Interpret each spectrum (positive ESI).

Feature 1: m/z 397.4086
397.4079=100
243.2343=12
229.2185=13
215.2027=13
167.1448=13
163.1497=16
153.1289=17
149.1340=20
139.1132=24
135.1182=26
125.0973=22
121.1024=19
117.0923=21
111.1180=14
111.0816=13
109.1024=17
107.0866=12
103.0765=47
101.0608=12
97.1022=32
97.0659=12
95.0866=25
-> Likely formula C26H52O2 ([M+H]+, ion C26H53O2+). Likely class: Fatty Acyls. Observed at 67.7 min.
Structure candidates for C26H52O2 [M+H]+, most likely first: Methyl pentacosanoate, CCCCCCCCCCCCCCCCCCCCCCCCC(=O)OC (0.11) | Ethyl tetracosanoate, CCCCCCCCCCCCCCCCCCCCCCCC(=O)OCC (0.04) | octyl octadecanoate, CCCCCCCCCCCCCCCCCC(=O)OCCCCCCCC (0.03) | not listed (0.82)
Fragment ions: 95.0866: C7H11+ | 97.0659: C6H9O+ | 97.1022: C7H13+ | 101.0608: C5H9O2+ | 103.0765: C5H11O2+ | 107.0866: C8H11+ | 109.1024: C8H13+ | 111.0816: C7H11O+ | 111.1180: C8H15+ | 117.0923: C6H13O2+ | 121.1024: C9H13+ | 125.0973: C8H13O+ | 135.1182: C10H15+ | 139.1132: C9H15O+ | 149.1340: C11H17+ | 153.1289: C10H17O+ | 163.1497: C12H19+ | 167.1448: C11H19O+ | 215.2027: C13H27O2+ | 229.2185: C14H29O2+ | 243.2343: C15H31O2+ | 397.4079: C26H53O2+ (precursor)

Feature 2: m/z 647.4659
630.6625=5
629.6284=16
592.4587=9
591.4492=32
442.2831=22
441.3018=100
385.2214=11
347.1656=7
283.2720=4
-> Tentative composition C42H64O3P+. This scan alone may not settle the call. Observed at 67.8 min.

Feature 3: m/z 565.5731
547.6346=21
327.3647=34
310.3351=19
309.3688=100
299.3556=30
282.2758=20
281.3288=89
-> The ion is C36H73N2O2+. This scan alone may not settle the call. Much of the strong signal is not assigned to this ion. Observed at 67.8 min.

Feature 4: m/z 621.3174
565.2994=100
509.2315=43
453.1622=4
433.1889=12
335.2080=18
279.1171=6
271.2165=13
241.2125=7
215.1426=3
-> The ion is C33H51O7P2+. This scan alone may not settle the call. Observed at 67.9 min.

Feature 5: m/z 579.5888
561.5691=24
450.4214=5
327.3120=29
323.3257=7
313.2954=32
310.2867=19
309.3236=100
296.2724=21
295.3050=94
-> The ion is C37H75N2O2+. Likely class: Fatty Acyls. This scan alone may not settle the call. Observed at 67.9 min.
Fragment ions: 295.3050: C20H39O+ | 313.2954: C23H37+

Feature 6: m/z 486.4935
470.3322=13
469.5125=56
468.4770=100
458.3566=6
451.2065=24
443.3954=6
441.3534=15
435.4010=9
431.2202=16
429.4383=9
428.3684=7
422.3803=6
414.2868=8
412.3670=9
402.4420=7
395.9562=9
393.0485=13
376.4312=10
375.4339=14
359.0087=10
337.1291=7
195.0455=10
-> Tentative composition C30H64NO3+. This scan alone may not settle the call. Observed at 67.9 min.

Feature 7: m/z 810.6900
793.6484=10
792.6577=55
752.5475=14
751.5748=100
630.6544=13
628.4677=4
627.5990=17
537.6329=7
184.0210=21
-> Tentative composition C48H92NO8+. This scan alone may not settle the call. Much of the strong signal is not assigned to this ion. Observed at 67.9 min.

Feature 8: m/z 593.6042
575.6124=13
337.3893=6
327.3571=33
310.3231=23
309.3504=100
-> The ion is C38H77N2O2+. This scan alone may not settle the call. Observed at 68.0 min.

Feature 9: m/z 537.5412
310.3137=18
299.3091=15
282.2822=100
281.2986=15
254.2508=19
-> Likely formula C34H68N2O2 ([M+H]+, ion C34H69N2O2+). Likely class: Fatty Acyls. Observed at 68.1 min.
Structure candidates for C34H68N2O2 [M+H]+, most likely first: N-[2-(hexadecanoylamino)ethyl]hexadecanamide, CCCCCCCCCCCCCCCC(=O)NCCNC(=O)CCCCCCCCCCCCCCC (0.30) | CCCCCCCCCCCCCCCCCC(=O)NCCNC(=O)CCCCCCCCCCCCC (in silico) (0.04) | not listed (0.66)
Fragment ions: 254.2508: C16H32NO+ | 281.2986: C18H37N2+ | 282.2822: C18H36NO+ | 299.3091: C18H39N2O+ | 310.3137: C20H40NO+

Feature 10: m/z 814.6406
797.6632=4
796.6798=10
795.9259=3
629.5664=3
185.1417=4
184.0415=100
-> Tentative composition C46H89NO8P+. Observed at 68.1 min.
Fragment ions: 184.0415: C11H6NO2+

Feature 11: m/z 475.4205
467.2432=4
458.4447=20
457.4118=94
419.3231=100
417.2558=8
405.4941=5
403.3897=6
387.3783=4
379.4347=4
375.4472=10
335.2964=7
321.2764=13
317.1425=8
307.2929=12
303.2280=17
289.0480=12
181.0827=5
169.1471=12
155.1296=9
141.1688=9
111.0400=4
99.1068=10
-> Tentative composition C31H55O3+. This scan alone may not settle the call. Observed at 68.3 min.

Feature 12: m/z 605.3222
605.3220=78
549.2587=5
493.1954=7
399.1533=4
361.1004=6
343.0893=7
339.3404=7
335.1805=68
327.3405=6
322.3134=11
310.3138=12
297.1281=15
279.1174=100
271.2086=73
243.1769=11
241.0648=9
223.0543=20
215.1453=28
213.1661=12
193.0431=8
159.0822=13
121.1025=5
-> Likely formula C33H50O6P2 ([M+H]+, ion C33H51O6P2+). This scan alone may not settle the call. Observed at 68.4 min.
Structure candidates for C33H50O6P2 [M+H]+, most likely first: Bis (2,4-di-tert-butylphenyl) pentaerythritol diphosphite, CC(C)(C)c1ccc(OP2OCC3(CO2)COP(Oc2ccc(C(C)(C)C)cc2C(C)(C)C)OC3)c(C(C)(C)C)c1 (0.37) | CC(C)(C)c1cccc(C(C)(C)C)c1OP1OCC2(CO1)COP(Oc1c(C(C)(C)C)cccc1C(C)(C)C)OC2 (0.05) | CC(C)(C)c1ccc(OP2COC3(CO2)COP(Oc2ccc(C(C)(C)C)cc2C(C)(C)C)OC3)c(C(C)(C)C)c1 (0.03) | not listed (0.55)
Fragment ions: 121.1025: C9H13+ | 159.0822: C11H11O+ | 213.1661: C16H21+ | 215.1453: C15H19O+ | 243.1769: C17H23O+ | 271.2086: C19H27O+ | 343.0893: C15H21O5P2+ | 361.1004: C15H23O6P2+ | 399.1533: C19H29O5P2+ | 493.1954: C25H35O6P2+ | 549.2587: C29H43O6P2+ | 605.3220: C33H51O6P2+ (precursor)

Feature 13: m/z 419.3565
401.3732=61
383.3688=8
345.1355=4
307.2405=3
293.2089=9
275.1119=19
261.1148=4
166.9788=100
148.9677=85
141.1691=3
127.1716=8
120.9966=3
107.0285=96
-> The ion is C27H47O3+. This scan alone may not settle the call. Much of the strong signal is not assigned to this ion. Observed at 68.4 min.

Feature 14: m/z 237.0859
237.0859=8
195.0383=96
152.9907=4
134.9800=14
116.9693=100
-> Likely calcium adduct ion: CaC8H21O3S+. Observed at 68.7 min.

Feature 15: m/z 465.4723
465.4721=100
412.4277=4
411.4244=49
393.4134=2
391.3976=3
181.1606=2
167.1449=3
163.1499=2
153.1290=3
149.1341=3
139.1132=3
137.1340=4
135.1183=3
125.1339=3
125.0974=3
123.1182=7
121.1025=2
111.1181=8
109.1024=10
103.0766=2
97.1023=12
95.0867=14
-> Tentative formulas, best first: C31H61O2+ (100% of fragment height). Assuming C31H61O2+: assigned ions: 411.4244 C27H55O2+, 393.4134 C27H53O+, 391.3976 C27H51O+, 181.1606 C12H21O+, 167.1449 C11H19O+, 163.1499 C12H19+, 153.1290 C10H17O+, 149.1341 C11H17+, 139.1132 C9H15O+, 137.1340 C10H17+, 135.1183 C10H15+, 125.1339 C9H17+, 125.0974 C8H13O+, 123.1182 C9H15+, 111.1181 C8H15+, 109.1024 C8H13+, 103.0766 C5H11O2+, 97.1023 C7H13+, 95.0867 C7H11+. Observed at 68.7 min.

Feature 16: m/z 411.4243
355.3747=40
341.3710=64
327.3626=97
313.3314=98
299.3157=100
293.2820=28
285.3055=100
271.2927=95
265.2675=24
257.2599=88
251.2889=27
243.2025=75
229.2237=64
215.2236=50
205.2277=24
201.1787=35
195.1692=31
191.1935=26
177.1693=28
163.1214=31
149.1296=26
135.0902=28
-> Tentative composition C27H55O2+. This scan alone may not settle the call. Much of the strong signal is not assigned to this ion. Observed at 68.8 min.

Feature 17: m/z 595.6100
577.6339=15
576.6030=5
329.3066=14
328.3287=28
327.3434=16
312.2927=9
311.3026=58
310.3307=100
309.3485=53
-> Tentative composition C38H77N2O2+. The selected precursor is its M+2 isotope peak. Observed at 68.8 min.

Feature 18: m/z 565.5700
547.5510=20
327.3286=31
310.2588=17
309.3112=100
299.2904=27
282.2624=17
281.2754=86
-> The ion is C36H73N2O2+. This scan alone may not settle the call. Observed at 68.9 min.

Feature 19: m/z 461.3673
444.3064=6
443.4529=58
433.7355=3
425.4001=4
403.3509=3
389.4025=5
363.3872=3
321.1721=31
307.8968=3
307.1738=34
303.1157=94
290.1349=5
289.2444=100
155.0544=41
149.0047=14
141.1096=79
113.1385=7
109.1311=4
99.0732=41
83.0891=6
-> The ion is C29H49O4+. This scan alone may not settle the call. Much of the strong signal is not assigned to this ion. Observed at 69.0 min.

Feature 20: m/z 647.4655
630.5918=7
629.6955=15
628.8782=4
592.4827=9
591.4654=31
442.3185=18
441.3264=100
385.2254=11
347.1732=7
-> Tentative composition C42H64O3P+. This scan alone may not settle the call. Observed at 69.0 min.

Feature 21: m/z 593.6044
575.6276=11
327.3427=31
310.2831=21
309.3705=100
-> The ion is C38H77N2O2+. This scan alone may not settle the call. Much of the strong signal is not assigned to this ion. Observed at 69.1 min.

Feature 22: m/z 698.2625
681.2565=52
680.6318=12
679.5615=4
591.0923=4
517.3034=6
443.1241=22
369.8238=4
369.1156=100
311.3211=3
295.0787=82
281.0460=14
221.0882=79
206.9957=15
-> Reads as siloxane background ion. This scan alone may not settle the call. Observed at 69.1 min.

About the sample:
Species: Mus musculus
Acquired on: LTQ Orbitrap Velos
Preparation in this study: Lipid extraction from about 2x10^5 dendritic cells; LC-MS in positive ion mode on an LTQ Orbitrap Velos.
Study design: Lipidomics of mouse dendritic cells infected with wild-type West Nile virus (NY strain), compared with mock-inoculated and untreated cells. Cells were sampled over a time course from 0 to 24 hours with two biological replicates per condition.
Sample: material: dendritic cells; treatment: West Nile virus wild type (WNV-NY); time: 4 h; method: lipidomics, positive mode, LTQ Orbitrap Velos
Study: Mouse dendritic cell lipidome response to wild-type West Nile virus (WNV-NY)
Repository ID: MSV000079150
